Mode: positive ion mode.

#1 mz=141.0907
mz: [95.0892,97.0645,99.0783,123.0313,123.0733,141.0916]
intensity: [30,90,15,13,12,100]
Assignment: C8H13O2+; most likely C8H12O2 as [M+H]+. No structure assigned. Estimated probability 0.74. Retention 1.6 min.
Fragment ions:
141.0916 C8H13O2+ precursor
97.0645 C6H9O+

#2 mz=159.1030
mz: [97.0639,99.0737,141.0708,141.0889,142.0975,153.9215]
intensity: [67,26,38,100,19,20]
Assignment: Tentative composition C8H15O3+. This scan alone may not settle the call. Retention 1.6 min.

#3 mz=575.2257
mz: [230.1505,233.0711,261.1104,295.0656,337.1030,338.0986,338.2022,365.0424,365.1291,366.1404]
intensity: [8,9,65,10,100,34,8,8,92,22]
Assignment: C31H36NaO9+; most likely C31H36O9 as [M+Na]+. No structure assigned. This scan alone may not settle the call. Estimated probability 0.74. Retention 1.6 min.
Fragment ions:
337.1030 C18H18NaO5+

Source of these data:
Source: Homo sapiens
MS platform: maXis
Method: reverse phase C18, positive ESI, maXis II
Treatment: decomposition of donor body outdoors
Material: skin swab
Clinical group: deceased
Extract: 80% methanol
Project: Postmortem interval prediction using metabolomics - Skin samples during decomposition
